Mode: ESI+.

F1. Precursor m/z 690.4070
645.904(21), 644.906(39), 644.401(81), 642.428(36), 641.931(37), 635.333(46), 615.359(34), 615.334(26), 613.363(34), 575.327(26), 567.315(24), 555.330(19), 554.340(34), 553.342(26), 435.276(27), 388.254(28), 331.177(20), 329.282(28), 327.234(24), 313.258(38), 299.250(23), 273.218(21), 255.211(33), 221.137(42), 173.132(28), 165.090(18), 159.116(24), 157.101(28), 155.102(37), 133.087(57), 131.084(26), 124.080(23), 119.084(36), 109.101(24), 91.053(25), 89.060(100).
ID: Mass differences fit CH2O2 to 644.401. Fragments with one fitting formula: 173.132 C13H17+, 159.116 C12H15+, 157.101 C12H13+, 109.101 C8H13+, 91.053 C7H7+, 89.060 C4H9O2+. Possible markers: 91.053 (benzyl or tropylium), 89.060 (polyethylene glycol unit). RT 360 s.

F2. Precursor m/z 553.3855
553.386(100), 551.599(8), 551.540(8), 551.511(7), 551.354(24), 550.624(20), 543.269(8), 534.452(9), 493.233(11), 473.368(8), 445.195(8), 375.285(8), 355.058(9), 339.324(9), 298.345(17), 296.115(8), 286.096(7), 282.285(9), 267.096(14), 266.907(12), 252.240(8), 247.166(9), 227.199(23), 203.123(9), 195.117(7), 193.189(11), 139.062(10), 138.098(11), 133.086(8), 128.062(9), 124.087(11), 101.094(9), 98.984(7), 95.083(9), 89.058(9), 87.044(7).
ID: Ion formula probably C33H54NaO5+. Another ion of the same compound would help confirm this. RT 553 s.

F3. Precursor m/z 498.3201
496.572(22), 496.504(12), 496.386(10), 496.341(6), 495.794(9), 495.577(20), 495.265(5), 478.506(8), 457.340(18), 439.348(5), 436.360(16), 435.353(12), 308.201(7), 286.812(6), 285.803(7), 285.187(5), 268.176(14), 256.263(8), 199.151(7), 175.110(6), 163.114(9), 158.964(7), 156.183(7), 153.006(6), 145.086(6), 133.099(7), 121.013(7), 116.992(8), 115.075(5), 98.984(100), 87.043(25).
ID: Fragments with one fitting formula: 145.086 C7H13O3+, 87.043 C4H7O2+. Tentative formulas, best first: C23H49NO8P+ 0.08. RT 559 s.

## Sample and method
Organism: Homo sapiens
Instrument: maXis impact HD
This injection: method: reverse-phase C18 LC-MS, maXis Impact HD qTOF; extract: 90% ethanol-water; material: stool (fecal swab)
Dataset: American Gut Phase 1 - Metabolomics
